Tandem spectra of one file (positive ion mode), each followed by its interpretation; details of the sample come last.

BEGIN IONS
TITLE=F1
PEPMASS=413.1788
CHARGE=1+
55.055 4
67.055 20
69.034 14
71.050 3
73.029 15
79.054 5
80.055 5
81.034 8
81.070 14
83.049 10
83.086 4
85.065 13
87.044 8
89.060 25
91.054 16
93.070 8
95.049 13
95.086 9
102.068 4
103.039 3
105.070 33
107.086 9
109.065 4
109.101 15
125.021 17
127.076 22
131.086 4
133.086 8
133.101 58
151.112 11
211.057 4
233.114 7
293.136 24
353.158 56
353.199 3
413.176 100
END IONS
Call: Losses from the precursor: C2H4O2 to 353.158. By mass alone: 151.112 C10H15O+, 131.086 C10H11+, 127.076 C7H11O2+, 109.101 C8H13+, 109.065 C7H9O+, 107.086 C8H11+, 105.070 C8H9+, 103.039 C4H7O3+, 95.086 C7H11+, 95.049 C6H7O+, 93.070 C7H9+, 91.054 C7H7+, 89.060 C4H9O2+, 87.044 C4H7O2+, 85.065 C5H9O+, 83.086 C6H11+, 83.049 C5H7O+, 81.070 C6H9+, 81.034 C5H5O+, 79.054 C6H7+, 73.029 C3H5O2+, 71.050 C4H7O+, 69.034 C4H5O+, 67.055 C5H7+, 55.055 C4H7+. Commonly read as 91.054 (benzyl or tropylium), 89.060 (polyethylene glycol unit), though other structures fit. Tentative formulas, best first: C18H30NaO9+ (score 0.10, explains 100%). Elutes at 4.3 min.

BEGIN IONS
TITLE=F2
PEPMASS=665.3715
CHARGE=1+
55.055 21 C4H7+
67.055 25 C5H7+
71.049 14 C4H7O+
73.029 13 C3H5O2+
79.054 68 C6H7+
81.034 100 C5H5O+
81.070 38 C6H9+
83.049 68 C5H7O+
89.060 29 C4H9O2+
91.054 38 C7H7+
93.070 34 C7H9+
95.049 44 C6H7O+
95.086 28 C7H11+
97.065 25 C6H9O+
99.044 12 C5H7O2+
105.070 37 C8H9+
107.049 25 C7H7O+
107.086 15 C8H11+
109.065 16 C7H9O+
117.070 23 C9H9+
119.086 20 C9H11+
121.065 11 C8H9O+
121.101 13 C9H13+
123.080 20 C8H11O+
125.060 16 C7H9O2+
129.070 19 C10H9+
131.086 36 C10H11+
133.065 15 C9H9O+
133.086 15
133.101 19
135.080 11 C9H11O+
143.086 12 C11H11+
149.096 15 C10H13O+
157.102 14 C12H13+
447.347 12 C28H47O4+
665.373 59 C30H58NaO14+ (precursor)
END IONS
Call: C30H58NaO14+; most likely C30H58O14 as [M+Na]+. No structure assigned. This ion alone may not settle the call. (p = 0.88). Elutes at 4.4 min.

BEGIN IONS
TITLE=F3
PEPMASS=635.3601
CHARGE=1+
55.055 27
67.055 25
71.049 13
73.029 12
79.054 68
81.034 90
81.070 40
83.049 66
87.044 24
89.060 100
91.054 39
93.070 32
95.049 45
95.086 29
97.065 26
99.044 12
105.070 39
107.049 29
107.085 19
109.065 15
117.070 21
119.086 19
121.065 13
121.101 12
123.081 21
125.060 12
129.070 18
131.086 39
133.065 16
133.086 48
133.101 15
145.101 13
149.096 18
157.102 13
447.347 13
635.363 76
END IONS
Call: Tentative formulas, best first: C35H55O8S+ (score 0.62, explains 100%). If right, neutral C35H54O8S, [M+H]+. Under C35H55O8S+: fragment formulas: 447.347 C28H47O4+, 157.102 C12H13+, 149.096 C10H13O+, 145.101 C11H13+, 133.065 C9H9O+, 131.086 C10H11+, 129.070 C10H9+, 125.060 C7H9O2+, 123.081 C8H11O+, 121.101 C9H13+, 121.065 C8H9O+, 119.086 C9H11+, 117.070 C9H9+, 109.065 C7H9O+, 107.085 C8H11+, 107.049 C7H7O+, 105.070 C8H9+, 99.044 C5H7O2+, 97.065 C6H9O+, 95.086 C7H11+, 95.049 C6H7O+, 93.070 C7H9+, 91.054 C7H7+, 87.044 C4H7O2+, 83.049 C5H7O+, 81.070 C6H9+, 81.034 C5H5O+, 79.054 C6H7+, 73.029 C3H5O2+, 71.049 C4H7O+, 67.055 C5H7+, 55.055 C4H7+. Elutes at 4.4 min.

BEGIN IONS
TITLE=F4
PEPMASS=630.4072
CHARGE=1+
55.055 5 C4H7+
67.055 11 C5H7+
71.049 4
73.029 8 C3H5O2+
79.054 14 C6H7+
81.034 19 C5H5O+
81.070 8 C6H9+
83.049 13 C5H7O+
87.044 5 C4H7O2+
89.060 26 C4H9O2+
91.054 7 C7H7+
93.070 7 C7H9+
95.049 8 C6H7O+
95.085 6 C7H11+
97.065 5 C6H9O+
99.044 3
103.039 3
105.070 7 C8H9+
107.049 5 C7H7O+
107.086 4
109.065 3
109.101 8 C8H13+
117.070 4 C9H9+
119.086 5 C9H11+
123.080 4
125.060 3
129.070 4
131.086 7 C10H11+
133.086 11
133.101 4
199.133 100 C11H19O3+
200.136 4
229.143 13 C12H21O4+
END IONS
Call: Best ion formula, uncertain: C29H60NO13+. The call may need more than this one scan. (p = 0.51). Elutes at 4.4 min.

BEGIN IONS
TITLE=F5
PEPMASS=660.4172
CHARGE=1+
55.055 18 C4H7+
67.055 25 C5H7+
71.049 13 C4H7O+
79.054 58 C6H7+
81.034 88 C5H5O+
81.070 34 C6H9+
83.049 54 C5H7O+
87.044 15 C4H7O2+
89.060 62 C4H9O2+
91.054 35 C7H7+
93.070 33 C7H9+
95.049 38 C6H7O+
95.086 26 C7H11+
97.065 23 C6H9O+
99.044 12 C5H7O2+
105.070 35 C8H9+
107.049 21 C7H7O+
107.085 18 C8H11+
109.065 13 C7H9O+
117.070 20 C9H9+
119.086 19 C9H11+
121.065 13 C8H9O+
121.101 15 C9H13+
123.080 17 C8H11O+
125.060 11 C7H9O2+
129.070 14 C10H9+
131.085 31 C10H11+
133.065 12 C9H9O+
133.086 30
133.101 14
145.101 11 C11H13+
149.096 14 C10H13O+
157.101 13 C12H13+
229.143 100 C12H21O4+
273.170 15 C14H25O5+
447.347 12 C28H47O4+
END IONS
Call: C30H62NO14+; most likely C30H58O14 as [M+NH4]+. No structure assigned. (p = 0.83). Elutes at 4.4 min.
Candidates for C30H58O14 [M+NH4]+, with the chance of each: 0.13 O=C(O)CCCCCCCCC(=O)OCCOCCOCCOCCOCCOCCOCCOCCOCCOCCO (in silico) | 0.87 something else

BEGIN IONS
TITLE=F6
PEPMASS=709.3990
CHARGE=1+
55.055 20 C4H7+
67.055 21 C5H7+
71.049 12 C4H7O+
79.054 64 C6H7+
81.034 100 C5H5O+
81.070 34 C6H9+
83.049 61 C5H7O+
89.060 22 C4H9O2+
91.054 42 C7H7+
93.070 33 C7H9+
95.049 43 C6H7O+
95.086 24 C7H11+
97.065 24 C6H9O+
99.044 10 C5H7O2+
101.060 11 C5H9O2+
105.070 37 C8H9+
107.049 26 C7H7O+
107.086 18 C8H11+
109.065 15 C7H9O+
117.070 21 C9H9+
119.086 22 C9H11+
121.065 13 C8H9O+
121.101 11 C9H13+
123.080 20 C8H11O+
125.060 15 C7H9O2+
129.070 19 C10H9+
131.086 38 C10H11+
133.065 13 C9H9O+
133.086 12
133.101 18
143.086 12 C11H11+
145.101 13 C11H13+
149.096 15 C10H13O+
151.076 10 C9H11O2+
157.101 14 C12H13+
709.398 20 C32H62NaO15+ (precursor)
END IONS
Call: C32H62NaO15+; most likely C32H62O15 as [M+Na]+. No structure assigned. (p = 0.76). Elutes at 4.4 min.
Candidates for C32H62O15 [M+Na]+, with the chance of each: 0.10 CCCCCCCC(=O)OCCOCCOCCOCCOCCOCCOCCOCCOCCOCCOCCOCC(=O)O | 0.10 CCCCC(CC)C(=O)OCCOCCOCCOCCOCCOCCOCCOCCOCCOCCOCCOCC(=O)O | 0.80 something else

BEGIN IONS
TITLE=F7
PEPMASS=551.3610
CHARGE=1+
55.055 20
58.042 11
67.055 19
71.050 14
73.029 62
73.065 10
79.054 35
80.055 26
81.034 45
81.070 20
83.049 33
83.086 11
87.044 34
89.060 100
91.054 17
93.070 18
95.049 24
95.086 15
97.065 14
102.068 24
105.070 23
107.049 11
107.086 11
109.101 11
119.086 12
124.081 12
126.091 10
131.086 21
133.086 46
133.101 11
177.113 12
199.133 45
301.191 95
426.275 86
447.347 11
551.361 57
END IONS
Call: By mass alone: 131.086 C10H11+, 126.091 C7H12NO+, 119.086 C9H11+, 109.101 C8H13+, 107.086 C8H11+, 107.049 C7H7O+, 105.070 C8H9+, 97.065 C6H9O+, 95.086 C7H11+, 95.049 C6H7O+, 93.070 C7H9+, 91.054 C7H7+, 89.060 C4H9O2+, 87.044 C4H7O2+, 83.086 C6H11+, 83.049 C5H7O+, 81.070 C6H9+, 81.034 C5H5O+, 79.054 C6H7+, 73.065 C4H9O+, 73.029 C3H5O2+, 71.050 C4H7O+, 67.055 C5H7+, 55.055 C4H7+. Commonly read as 91.054 (benzyl or tropylium), 89.060 (polyethylene glycol unit), though other structures fit. Elutes at 4.4 min.

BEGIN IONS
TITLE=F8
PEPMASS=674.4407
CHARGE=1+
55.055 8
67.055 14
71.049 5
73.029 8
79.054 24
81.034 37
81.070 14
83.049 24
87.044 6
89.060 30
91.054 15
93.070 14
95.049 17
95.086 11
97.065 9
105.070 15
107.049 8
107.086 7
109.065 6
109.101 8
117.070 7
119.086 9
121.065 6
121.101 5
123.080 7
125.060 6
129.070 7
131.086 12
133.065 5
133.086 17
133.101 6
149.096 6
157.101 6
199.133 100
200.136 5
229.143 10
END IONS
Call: By mass alone: 157.101 C12H13+, 149.096 C10H13O+, 131.086 C10H11+, 129.070 C10H9+, 125.060 C7H9O2+, 123.080 C8H11O+, 121.101 C9H13+, 121.065 C8H9O+, 119.086 C9H11+, 117.070 C9H9+, 109.101 C8H13+, 109.065 C7H9O+, 107.086 C8H11+, 107.049 C7H7O+, 105.070 C8H9+, 97.065 C6H9O+, 95.086 C7H11+, 95.049 C6H7O+, 93.070 C7H9+, 91.054 C7H7+, 89.060 C4H9O2+, 87.044 C4H7O2+, 83.049 C5H7O+, 81.070 C6H9+, 81.034 C5H5O+, 79.054 C6H7+, 73.029 C3H5O2+, 71.049 C4H7O+, 67.055 C5H7+, 55.055 C4H7+. Commonly read as 89.060 (polyethylene glycol unit), though other structures fit. Elutes at 4.4 min.

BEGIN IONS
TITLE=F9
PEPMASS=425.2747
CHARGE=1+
71.086 5 C5H11+
73.029 5 C3H5O2+
81.034 3
81.070 5 C6H9+
83.049 4
87.044 3
89.060 17 C4H9O2+
93.070 3
99.080 3
105.070 3
121.075 4
133.086 6
143.107 100 C8H15O2+
213.149 5 C12H21O3+
305.173 4
365.196 7
END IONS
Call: [M+H]+ of C20H40O9; best candidate, uncertain: CCCCCC(=O)OCCOCCOCCOCCOCCOCCOCCO. (p = 0.61). Elutes at 4.4 min.
Candidates for C20H40O9 [M+H]+, with the chance of each: 0.61 CCCCCC(=O)OCCOCCOCCOCCOCCOCCOCCO | 0.39 something else

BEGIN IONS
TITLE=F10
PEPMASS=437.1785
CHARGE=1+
67.055 14 C5H7+
69.070 6 C5H9+
73.029 15 C3H5O2+
79.054 20 C6H7+
81.034 9 C5H5O+
81.070 20 C6H9+
83.049 21 C5H7O+
87.044 9 C4H7O2+
89.060 52 C4H9O2+
91.054 24 C7H7+
93.070 19 C7H9+
95.049 14 C6H7O+
97.065 6 C6H9O+
102.068 6
105.070 23 C8H9+
107.086 13 C8H11+
117.070 28 C9H9+
119.086 25 C9H11+
121.065 6 C8H9O+
129.070 7 C10H9+
129.091 8 C7H13O2+
131.086 18 C10H11+
133.064 6 C9H9O+
133.086 22
133.101 30
134.083 8
135.117 9 C10H15+
157.101 6 C12H13+
175.112 33 C12H15O+
179.108 14 C11H15O2+
199.133 17 C11H19O3+
235.133 21 C14H19O3+
243.159 61 C13H23O4+
317.136 21 C16H22NaO5+
377.158 95 C18H26NaO7+ (C2H4O2 lost)
437.178 100 C20H30NaO9+ (precursor)
END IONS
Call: C20H30NaO9+; most likely C20H30O9 as [M+Na]+. No structure assigned. This scan alone may not settle the call. (p = 0.77). Elutes at 4.4 min.
Candidates for C20H30O9 [M+Na]+, with the chance of each: 0.08 C=C(CCOC(C)=O)CC1CC(OC(C)=O)C(OC(C)=O)C(CCOC(C)=O)O1 | 0.07 CC(=O)OC(C)CC(CC(CC1CC2CC(CC(=O)O2)O1)OC(C)=O)OC(C)=O (in silico) | 0.04 CC(=O)OC(C)CC(CC(CC1CC(OC(C)=O)C=CO1)OC(C)=O)OC(C)=O (in silico) | 0.03 C=CC(CC(COC(C)=O)OC(C)=O)OC(C=C)CC(COC(C)=O)OC(C)=O | 0.78 something else

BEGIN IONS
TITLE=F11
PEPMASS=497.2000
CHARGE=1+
55.055 7 C4H7+
67.055 19 C5H7+
71.050 16 C4H7O+
73.029 49 C3H5O2+
79.054 23 C6H7+
80.055 12
81.034 23 C5H5O+
81.070 22 C6H9+
83.049 21 C5H7O+
87.044 21 C4H7O2+
89.060 100 C4H9O2+
91.054 26 C7H7+
93.070 25 C7H9+
95.049 51 C6H7O+
95.086 7 C7H11+
97.065 15 C6H9O+
102.068 14
105.070 18 C8H9+
107.049 7 C7H7O+
117.070 80 C9H9+
119.086 12 C9H11+
121.065 15 C8H9O+
124.081 7
129.070 24 C10H9+
131.086 39 C10H11+
133.086 45
133.102 31
157.102 26 C12H13+
175.112 42 C12H15O+
177.112 13
257.115 12 C14H18NaO3+
317.136 35 C16H22NaO5+
377.159 47
437.178 84 C20H30NaO9+ (C2H4O2 lost)
438.184 6
497.200 93 C22H34NaO11+ (precursor)
END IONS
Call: Best ion formula, uncertain: C22H34NaO11+. (p = 0.56). Elutes at 4.5 min.

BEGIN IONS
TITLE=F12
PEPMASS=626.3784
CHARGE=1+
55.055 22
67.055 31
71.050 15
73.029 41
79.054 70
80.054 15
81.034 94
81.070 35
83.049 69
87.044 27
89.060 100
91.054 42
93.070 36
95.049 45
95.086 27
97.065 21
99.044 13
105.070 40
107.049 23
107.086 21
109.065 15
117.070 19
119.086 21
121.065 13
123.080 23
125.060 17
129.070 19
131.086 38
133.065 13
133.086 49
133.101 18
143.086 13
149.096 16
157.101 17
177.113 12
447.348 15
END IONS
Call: By mass alone: 157.101 C12H13+, 149.096 C10H13O+, 143.086 C11H11+, 131.086 C10H11+, 129.070 C10H9+, 125.060 C7H9O2+, 123.080 C8H11O+, 121.065 C8H9O+, 119.086 C9H11+, 117.070 C9H9+, 109.065 C7H9O+, 107.086 C8H11+, 107.049 C7H7O+, 105.070 C8H9+, 99.044 C5H7O2+, 97.065 C6H9O+, 95.086 C7H11+, 95.049 C6H7O+, 93.070 C7H9+, 91.054 C7H7+, 89.060 C4H9O2+, 87.044 C4H7O2+, 83.049 C5H7O+, 81.070 C6H9+, 81.034 C5H5O+, 79.054 C6H7+, 73.029 C3H5O2+, 71.050 C4H7O+, 67.055 C5H7+, 55.055 C4H7+. Commonly read as 91.054 (benzyl or tropylium), 89.060 (polyethylene glycol unit), though other structures fit. Tentative formulas, best first: C35H52N3O7+ (score 0.09, explains 100%). Elutes at 4.5 min.

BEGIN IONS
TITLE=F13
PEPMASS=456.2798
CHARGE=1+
58.042 4
67.055 5 C5H7+
73.029 18 C3H5O2+
79.055 5 C6H7+
80.054 7
81.034 3
81.070 4
87.044 8 C4H7O2+
89.060 26 C4H9O2+
91.054 4
93.070 4 C7H9+
95.086 4
102.068 5
103.039 9 C4H7O3+
105.070 3
117.070 4
119.086 5 C9H11+
129.091 15 C7H13O2+
131.086 3
133.086 14
133.101 6
143.107 100 C8H15O2+
144.110 5
157.101 6 C12H13+
199.133 4 C11H19O3+
217.122 4 C14H17O2+
275.126 4
335.146 4
395.169 4
END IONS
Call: [M+NH4]+ of C20H38O10; a weak lead is CCCCCC(=O)OCCOCCOCCOCCOCCOCCOCC(=O)O or something close to it. (p = 0.50). Elutes at 4.5 min.
Candidates for C20H38O10 [M+NH4]+, with the chance of each: 0.36 CCCCCC(=O)OCCOCCOCCOCCOCCOCCOCC(=O)O | 0.64 something else

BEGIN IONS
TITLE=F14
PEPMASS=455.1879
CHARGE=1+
57.034 6 C3H5O+
73.029 30 C3H5O2+
79.054 14 C6H7+
80.055 12
81.034 6 C5H5O+
81.070 13 C6H9+
83.049 13 C5H7O+
87.044 14 C4H7O2+
89.060 67 C4H9O2+
91.054 7 C7H7+
93.070 21 C7H9+
95.086 26 C7H11+
102.068 7
105.070 18 C8H9+
107.086 7 C8H11+
119.086 23 C9H11+
125.096 6 C8H13O+
129.070 6 C10H9+
129.091 7 C7H13O2+
131.086 18 C10H11+
133.065 6 C9H9O+
133.086 29
133.101 68
143.107 14 C8H15O2+
147.117 20 C11H15+
175.112 29 C12H15O+
193.123 22 C12H17O2+
211.095 19 C9H16NaO4+
215.104 40 C12H16NaO2+
267.120 20 C12H20NaO5+
275.125 53 C14H20NaO4+
335.147 63 C16H24NaO6+
395.168 73 C18H28NaO8+ (C2H4O2 lost)
396.171 6
447.347 5
455.188 100 C20H32NaO10+ (precursor)
END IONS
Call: C20H32NaO10+; most likely C20H32O10 as [M+Na]+. No structure assigned. (p = 0.78). Elutes at 4.5 min.
Candidates for C20H32O10 [M+Na]+, with the chance of each: 0.20 5,6,7,8-tetraacetyloxydodecanoic acid, CCCCC(OC(C)=O)C(OC(C)=O)C(OC(C)=O)C(CCCC(=O)O)OC(C)=O | 0.80 something else

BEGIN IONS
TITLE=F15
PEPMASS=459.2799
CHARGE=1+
67.055 6 C5H7+
73.029 13 C3H5O2+
79.055 4
81.034 4 C5H5O+
81.070 6 C6H9+
83.049 5 C5H7O+
87.044 12 C4H7O2+
89.060 100 C4H9O2+
91.054 4 C7H7+
93.070 5 C7H9+
102.068 5
109.102 4 C8H13+
117.070 8 C9H9+
119.086 5 C9H11+
121.075 6
131.086 9 C10H11+
133.086 44
159.117 12 C12H15+
177.113 8
199.133 9 C11H19O3+
END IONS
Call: Likely decaethylene glycol, OCCOCCOCCOCCOCCOCCOCCOCCOCCOCCO or a close isomer (C20H42O11, [M+H]+). (p = 0.83). Elutes at 4.5 min.
Candidates for C20H42O11 [M+H]+, with the chance of each: 0.43 decaethylene glycol, OCCOCCOCCOCCOCCOCCOCCOCCOCCOCCO | 0.57 something else

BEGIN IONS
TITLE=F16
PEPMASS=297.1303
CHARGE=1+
67.055 7 C5H7+
81.070 3
91.054 6 C7H7+
93.070 4 C7H9+
95.086 85 C7H11+
96.089 3
105.070 4 C8H9+
107.085 3 C8H11+
117.070 3
119.086 14 C9H11+
131.086 4 C10H11+
133.101 3
135.117 3
143.107 4 C8H15O2+
145.101 3
155.107 10 C9H15O2+
159.117 6 C12H15+
177.127 5 C12H17O+
196.086 3
215.128 9 C11H19O4+ (C2H3NaO2 lost)
237.110 37 C11H18NaO4+ (C2H4O2 lost)
237.144 3
297.131 100 C13H22NaO6+ (precursor)
END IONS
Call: C13H22NaO6+; most likely C13H22O6 as [M+Na]+. No structure assigned. (p = 0.84). Elutes at 4.5 min.
Candidates for C13H22O6 [M+Na]+, with the chance of each: 0.05 (3,5-diacetyloxy-2,4-dimethylpentyl) acetate, CC(=O)OCC(C)C(OC(C)=O)C(C)COC(C)=O | 0.05 2,2-bis(acetyloxymethyl)pentyl acetate, CCCC(COC(C)=O)(COC(C)=O)COC(C)=O | 0.04 4,7-diacetyloxyheptyl acetate, CC(=O)OCCCC(CCCOC(C)=O)OC(C)=O | 0.86 something else

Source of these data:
Source: Homo sapiens
MS platform: Q Exactive
This injection: material: feces; method: C18 RP-UHPLC Q Exactive positive; swab type: S1; extract: 50% ethanol
Project: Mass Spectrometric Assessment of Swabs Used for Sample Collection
